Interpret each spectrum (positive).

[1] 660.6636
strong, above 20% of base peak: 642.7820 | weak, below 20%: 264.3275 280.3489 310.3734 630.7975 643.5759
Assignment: Best ion formula, uncertain: C44H86NO2+. This scan alone may not settle the call. Observed at 67.0 min.

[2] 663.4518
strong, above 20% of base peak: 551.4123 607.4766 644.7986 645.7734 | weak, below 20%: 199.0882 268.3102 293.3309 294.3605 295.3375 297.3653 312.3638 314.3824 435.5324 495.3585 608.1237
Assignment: Best ion formula, uncertain: C42H64O4P+. This scan alone may not settle the call. Observed at 67.1 min.

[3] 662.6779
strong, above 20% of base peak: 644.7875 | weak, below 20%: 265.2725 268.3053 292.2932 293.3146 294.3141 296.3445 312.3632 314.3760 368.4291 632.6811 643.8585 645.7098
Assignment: Ion formula C44H88NO2+; adduct and structure open. This scan alone may not settle the call. Some main peaks are unassigned, so the spectrum may be mixed. Observed at 67.1 min.

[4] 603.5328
strong, above 20% of base peak: 247.2245 265.2159 [C17H29O2+] 321.2943 585.6364 | weak, below 20%: 135.0077 149.0365 151.1166 163.0600 165.0979 263.2143 264.2449 266.2165 319.2589 320.2739 529.5778 545.5604 547.6022 584.6460
Assignment: Best ion formula, uncertain: C39H71O4+. Observed at 67.3 min.

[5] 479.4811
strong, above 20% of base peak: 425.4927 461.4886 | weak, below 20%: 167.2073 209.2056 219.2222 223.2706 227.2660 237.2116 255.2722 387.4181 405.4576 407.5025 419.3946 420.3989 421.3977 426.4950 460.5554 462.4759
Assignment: Best ion formula, uncertain: C32H63O2+. This scan alone may not settle the call. Some main peaks are unassigned, so the spectrum may be mixed. Observed at 67.3 min.

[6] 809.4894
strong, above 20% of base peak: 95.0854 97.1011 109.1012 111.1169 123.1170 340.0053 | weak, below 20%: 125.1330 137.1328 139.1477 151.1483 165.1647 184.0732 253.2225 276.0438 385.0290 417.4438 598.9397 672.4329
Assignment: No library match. Formula: undetermined. Small ions: 137.1328 C10H17+, 125.1330 C9H17+, 123.1170 C9H15+, 111.1169 C8H15+, 109.1012 C8H13+, 97.1011 C7H13+, 95.0854 C7H11+. Observed at 67.3 min.

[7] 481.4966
strong, above 20% of base peak: 95.0855 [C7H11+] 97.0647 [C6H9O+] 97.1012 [C7H13+] 103.0754 [C5H11O2+] 107.0856 [C8H11+] 109.1012 [C8H13+] 111.1168 [C8H15+] 117.0911 [C6H13O2+] 121.1014 [C9H13+] 125.0964 [C8H13O+] 135.1171 [C10H15+] 139.1121 [C9H15O+] 149.1328 [C11H17+] 153.1278 [C10H17O+] 163.1485 [C12H19+] 167.1435 [C11H19O+] 177.1640 [C13H21+] 481.4994 [C32H65O2+ precursor]
Assignment: Tentatively Methyl hentriacontanoate, CCCCCCCCCCCCCCCCCCCCCCCCCCCCCCC(=O)OC or a related isomer (C32H64O2, [M+H]+). Class: Fatty Acyls. Observed at 67.4 min.
Structure candidates for C32H64O2 [M+H]+, most likely first: Methyl hentriacontanoate, CCCCCCCCCCCCCCCCCCCCCCCCCCCCCCC(=O)OC: 0.21; ethyl triacontanoate, CCCCCCCCCCCCCCCCCCCCCCCCCCCCCC(=O)OCC: 0.05; hexyl hexacosanoate, CCCCCCCCCCCCCCCCCCCCCCCCCC(=O)OCCCCCC: 0.04; not listed: 0.70

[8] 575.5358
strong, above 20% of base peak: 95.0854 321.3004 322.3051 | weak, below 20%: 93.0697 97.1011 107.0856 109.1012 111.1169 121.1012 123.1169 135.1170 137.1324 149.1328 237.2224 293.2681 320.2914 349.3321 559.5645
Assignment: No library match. Formula: undetermined. Small ions: 149.1328 C11H17+, 135.1170 C10H15+, 123.1169 C9H15+, 121.1012 C9H13+, 111.1169 C8H15+, 109.1012 C8H13+, 97.1011 C7H13+, 95.0854 C7H11+. Observed at 67.4 min.

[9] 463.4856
strong, above 20% of base peak: 95.0855 [C7H11+] 97.1012 [C7H13+] 109.1012 [C8H13+] 111.1170 [C8H15+] 123.1169 [C9H15+] | weak, below 20%: 93.0701 [C7H9+] 96.0888 98.1046 99.0804 [C6H11O+] 107.0858 [C8H11+] 110.1043 121.1010 [C9H13+] 125.1326 [C9H17+] 135.1177 [C10H15+] 137.1326 [C10H17+] 138.0007 149.1331 [C11H17+] 224.9784
Assignment: Best ion formula, uncertain: C32H63O+. Observed at 67.5 min.
Structure candidates for C32H62O [M+H]+, most likely first: dotriacont-23-en-2-one, CCCCCCCCC=CCCCCCCCCCCCCCCCCCCCCC(C)=O: 0.10; not listed: 0.90

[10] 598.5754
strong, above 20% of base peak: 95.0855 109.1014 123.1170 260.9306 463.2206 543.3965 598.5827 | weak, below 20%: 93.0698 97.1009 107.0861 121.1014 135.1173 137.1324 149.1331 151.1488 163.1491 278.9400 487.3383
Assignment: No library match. Formula: undetermined. Small ions: 163.1491 C12H19+, 151.1488 C11H19+, 149.1331 C11H17+, 137.1324 C10H17+, 135.1173 C10H15+, 123.1170 C9H15+, 121.1014 C9H13+, 109.1014 C8H13+, 107.0861 C8H11+, 97.1009 C7H13+, 95.0855 C7H11+, 93.0698 C7H9+. Observed at 67.6 min.

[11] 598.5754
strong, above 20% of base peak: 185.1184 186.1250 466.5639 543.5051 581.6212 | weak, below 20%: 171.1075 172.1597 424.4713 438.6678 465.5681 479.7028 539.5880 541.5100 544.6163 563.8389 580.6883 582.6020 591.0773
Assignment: Best ion formula, uncertain: C37H76NO4+. Observed at 67.6 min.

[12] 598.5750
strong, above 20% of base peak: 157.1227 [C9H17O2+] 463.2209 479.4825 [C32H63O2+] | weak, below 20%: 94.0648 100.0216 102.9638 103.0753 [C5H11O2+] 109.0718 109.1020 [C8H13+] 123.1169 [C9H15+] 143.1073 [C8H15O2+] 260.9312 334.7729 338.7246 363.9727 377.6663 442.2741 456.1388
Assignment: Best ion formula, uncertain: C37H76NO4+. Observed at 67.8 min.

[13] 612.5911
strong, above 20% of base peak: 173.1543 [C10H21O2+] 227.2011 [C14H27O2+] 311.2950 [C20H39O2+] 357.0685 423.4203 [C28H55O2+] | weak, below 20%: 95.0852 [C7H11+] 109.1013 [C8H13+] 123.1166 [C9H15+] 191.1811 213.1867 221.0842 241.2165 [C15H29O2+] 255.2307 283.2639 [C18H35O2+] 355.0714 369.3731 [C24H49O2+] 409.4057 [C27H53O2+] 529.5706
Assignment: Likely formula C38H74O4 ([M+NH4]+, ion C38H78NO4+). Observed at 67.9 min.

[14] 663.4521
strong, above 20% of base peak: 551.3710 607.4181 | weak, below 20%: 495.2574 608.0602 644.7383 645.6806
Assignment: Ion formula C42H64O4P+; adduct and structure open. This scan alone may not settle the call. Some main peaks are unassigned, so the spectrum may be mixed. Observed at 68.1 min.

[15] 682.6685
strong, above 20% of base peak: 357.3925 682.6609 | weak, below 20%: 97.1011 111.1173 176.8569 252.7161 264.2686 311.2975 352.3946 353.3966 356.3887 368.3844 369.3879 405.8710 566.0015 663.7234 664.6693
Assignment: Best ion formula, uncertain: C43H88NO4+. Observed at 68.1 min.

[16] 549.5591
strong, above 20% of base peak: 95.0855 [C7H11+] 97.1012 [C7H13+] 109.1013 [C8H13+] 495.5148 [C33H67O2+ (loss of C4H6)] 549.5665 [C37H73O2+ precursor] | weak, below 20%: 111.1171 [C8H15+] 121.1016 [C9H13+] 123.1170 [C9H15+] 125.0967 [C8H13O+] 125.1326 [C9H17+] 135.1167 [C10H15+] 139.1117 [C9H15O+] 149.1323 [C11H17+] 153.1281 [C10H17O+] 163.1492 [C12H19+] 177.1643 [C13H21+] 298.3109 475.4886 [C33H63O+ (loss of C4H10O)]
Assignment: Best ion formula, uncertain: C37H73O2+. This scan alone may not settle the call. Observed at 68.2 min.

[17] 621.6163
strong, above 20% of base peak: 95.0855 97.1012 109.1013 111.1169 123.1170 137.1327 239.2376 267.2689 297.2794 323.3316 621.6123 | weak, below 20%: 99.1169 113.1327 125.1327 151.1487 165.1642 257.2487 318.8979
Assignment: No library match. Formula candidates: C41H81O3+ (94% of fragment height). Top candidate: [M+H]+ of C41H80O3. Under C41H81O3+: fragments: 323.3316 C22H43O+, 297.2794 C19H37O2+, 267.2689 C18H35O+, 257.2487 C16H33O2+, 239.2376 C16H31O+, 165.1642 C12H21+, 151.1487 C11H19+, 137.1327 C10H17+, 125.1327 C9H17+, 123.1170 C9H15+, 113.1327 C8H17+, 111.1169 C8H15+, 109.1013 C8H13+, 99.1169 C7H15+, 97.1012 C7H13+, 95.0855 C7H11+. Observed at 68.2 min.

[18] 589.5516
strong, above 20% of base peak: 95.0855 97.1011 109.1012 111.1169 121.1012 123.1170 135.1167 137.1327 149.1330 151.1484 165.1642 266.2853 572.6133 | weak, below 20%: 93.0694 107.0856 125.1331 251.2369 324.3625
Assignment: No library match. Formula candidates: C34H73N2O5+ (91% of fragment height). Small ions: 165.1642 C12H21+, 151.1484 C11H19+, 149.1330 C11H17+, 137.1327 C10H17+, 135.1167 C10H15+, 125.1331 C9H17+, 123.1170 C9H15+, 121.1012 C9H13+, 111.1169 C8H15+, 109.1012 C8H13+, 107.0856 C8H11+, 97.1011 C7H13+, 95.0855 C7H11+, 93.0694 C7H9+. Observed at 68.3 min.

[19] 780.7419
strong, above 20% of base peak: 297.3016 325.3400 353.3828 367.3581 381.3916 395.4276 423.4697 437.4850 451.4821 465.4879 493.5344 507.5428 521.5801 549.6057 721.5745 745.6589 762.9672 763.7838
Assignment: Best ion formula, uncertain: C49H98NO5+. Some main peaks are unassigned, so the spectrum may be mixed. Observed at 68.5 min.

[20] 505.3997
strong, above 20% of base peak: 95.0854 [C7H11+] 97.1008 [C7H13+] 107.0853 [C8H11+] 109.1011 [C8H13+] 111.1171 [C8H15+] 121.1011 [C9H13+] 123.1171 [C9H15+] 135.1177 [C10H15+] 137.1326 [C10H17+] 151.1489 [C11H19+] 266.2857 [C18H36N+] 406.4434 | weak, below 20%: 93.0702 [C7H9+] 119.0844 125.1333 [C9H17+] 138.0011 163.0146 445.2672
Assignment: Best ion formula, uncertain: C30H53N2O4+. This scan alone may not settle the call. Observed at 68.5 min.

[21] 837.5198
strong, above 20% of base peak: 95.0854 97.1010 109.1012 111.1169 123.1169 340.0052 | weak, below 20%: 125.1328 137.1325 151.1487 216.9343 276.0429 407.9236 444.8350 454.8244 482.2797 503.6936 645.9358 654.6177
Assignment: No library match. Formula: undetermined. Small ions: 137.1325 C10H17+, 125.1328 C9H17+, 123.1169 C9H15+, 111.1169 C8H15+, 109.1012 C8H13+, 97.1010 C7H13+, 95.0854 C7H11+. Observed at 68.6 min.

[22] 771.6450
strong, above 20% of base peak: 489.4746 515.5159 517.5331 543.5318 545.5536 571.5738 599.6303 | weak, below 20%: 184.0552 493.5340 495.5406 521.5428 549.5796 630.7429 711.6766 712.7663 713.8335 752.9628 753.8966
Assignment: Ion formula C47H88NaO6+; adduct and structure open. This scan alone may not settle the call. Observed at 68.7 min.

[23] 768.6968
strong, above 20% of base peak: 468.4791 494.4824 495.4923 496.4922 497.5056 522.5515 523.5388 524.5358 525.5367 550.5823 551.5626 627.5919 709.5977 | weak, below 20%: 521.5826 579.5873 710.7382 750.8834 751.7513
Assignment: Best ion formula, uncertain: C47H92NO6+. What was isolated is the M+2 isotope of that ion. Observed at 68.8 min.

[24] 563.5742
strong, above 20% of base peak: 509.5297 [C34H69O2+ (loss of C4H6)] 563.5770 [C38H75O2+ precursor] | weak, below 20%: 95.0855 [C7H11+] 97.1012 [C7H13+] 109.1013 [C8H13+] 111.1169 [C8H15+] 123.1170 [C9H15+] 125.0964 [C8H13O+] 125.1327 [C9H17+] 135.1171 [C10H15+] 137.1327 [C10H17+] 139.1121 [C9H15O+] 149.1329 [C11H17+] 153.1277 [C10H17O+] 163.1485 [C12H19+] 167.1436 [C11H19O+] 489.5036 [C34H65O+ (loss of C4H10O)] 510.5332
Assignment: Best ion formula, uncertain: C38H75O2+. This scan alone may not settle the call. Observed at 68.8 min.

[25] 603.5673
strong, above 20% of base peak: 93.0698 95.0855 97.1012 107.0858 109.1013 111.1169 121.1014 123.1171 135.1172 149.1327 | weak, below 20%: 111.0806 125.1328 137.1326 139.1115 163.1485 165.1641 247.2435 265.2531
Assignment: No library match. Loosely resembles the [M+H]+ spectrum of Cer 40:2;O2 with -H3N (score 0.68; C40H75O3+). Formula candidates: C40H75O3+ (98% of fragment height); C35H75N2O5+ (98% of fragment height). Small ions: 165.1641 C12H21+, 163.1485 C12H19+, 149.1327 C11H17+, 137.1326 C10H17+, 135.1172 C10H15+, 125.1328 C9H17+, 123.1171 C9H15+, 121.1014 C9H13+, 111.1169 C8H15+, 111.0806 C7H11O+, 109.1013 C8H13+, 107.0858 C8H11+, 97.1012 C7H13+, 95.0855 C7H11+, 93.0698 C7H9+. Observed at 68.8 min.

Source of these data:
Source: Homo sapiens
Instrument: LTQ Orbitrap Velos
Method: lipidomics, positive mode
Material: Calu-3 2B4 cells
Time: 12 hours
Treatment: MERS-CoV delta4b mutant infection
Study: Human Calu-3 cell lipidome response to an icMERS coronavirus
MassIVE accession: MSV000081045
